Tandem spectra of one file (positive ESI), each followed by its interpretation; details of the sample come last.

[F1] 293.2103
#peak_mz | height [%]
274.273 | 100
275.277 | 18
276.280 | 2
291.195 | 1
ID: Ion formula C18H29O3+; adduct and structure open. A better scan would help confirm this. Much of the strong signal is not assigned to this ion.

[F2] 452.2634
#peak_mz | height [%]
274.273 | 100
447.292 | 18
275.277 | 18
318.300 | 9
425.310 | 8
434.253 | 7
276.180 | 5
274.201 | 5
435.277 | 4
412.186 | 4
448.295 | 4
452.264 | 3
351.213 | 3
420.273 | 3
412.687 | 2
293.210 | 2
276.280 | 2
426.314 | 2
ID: Candidate ion formulas, none certain: C24H38NO7+ 0.72. If C24H38NO7+: main product ions: 434.253 C24H36NO6+, 276.180 C13H26NO5+, 274.201 C14H28NO4+.

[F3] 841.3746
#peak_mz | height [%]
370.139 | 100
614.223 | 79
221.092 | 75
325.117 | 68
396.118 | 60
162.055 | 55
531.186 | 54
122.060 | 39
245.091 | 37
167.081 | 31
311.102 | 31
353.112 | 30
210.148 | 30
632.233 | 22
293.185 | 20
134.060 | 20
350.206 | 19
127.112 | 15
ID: Small ions: 167.081 C8H11N2O2+, 134.060 C8H8NO+, 127.112 C8H15O+, 122.060 C7H8NO+. CE 25.

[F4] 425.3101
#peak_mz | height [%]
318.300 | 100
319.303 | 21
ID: Ion formula C21H45O8+; adduct and structure open. A better scan would help confirm this.

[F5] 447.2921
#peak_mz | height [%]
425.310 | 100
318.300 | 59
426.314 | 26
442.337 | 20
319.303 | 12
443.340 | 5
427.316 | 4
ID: Ion formula C21H44NaO8+; adduct and structure open. Another ion of the same compound would help confirm this. Much of the strong signal is not assigned to this ion.

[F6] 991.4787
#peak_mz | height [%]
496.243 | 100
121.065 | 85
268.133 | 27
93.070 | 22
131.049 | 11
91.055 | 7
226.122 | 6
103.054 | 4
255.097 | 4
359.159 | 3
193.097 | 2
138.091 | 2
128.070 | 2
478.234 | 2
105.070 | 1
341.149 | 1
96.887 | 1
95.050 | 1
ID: Possibly a dimer of the ion at 496.243. Small ions: 121.065 C8H9O+, 93.070 C7H9+, 91.055 C7H7+. CE 25.

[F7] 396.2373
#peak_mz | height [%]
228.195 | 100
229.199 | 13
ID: Ion formula C21H34NO6+; adduct and structure open. A better scan would help confirm this.
Fragment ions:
- 228.195: C13H26NO2+

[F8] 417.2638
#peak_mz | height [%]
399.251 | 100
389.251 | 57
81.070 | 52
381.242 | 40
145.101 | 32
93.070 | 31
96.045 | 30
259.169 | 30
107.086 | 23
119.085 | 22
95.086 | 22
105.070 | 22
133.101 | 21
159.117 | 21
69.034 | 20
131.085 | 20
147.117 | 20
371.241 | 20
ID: Best ion formula, uncertain: C25H37O5+. CE 25.
Fragment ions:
- 381.242: C25H33O3+ loss of 2 H2O
- 259.169: C17H23O2+
- 159.117: C12H15+
- 147.117: C11H15+
- 145.101: C11H13+
- 133.101: C10H13+
- 131.085: C10H11+
- 119.085: C9H11+
- 107.086: C8H11+
- 105.070: C8H9+
- 95.086: C7H11+
- 93.070: C7H9+
- 81.070: C6H9+
- 69.034: C4H5O+
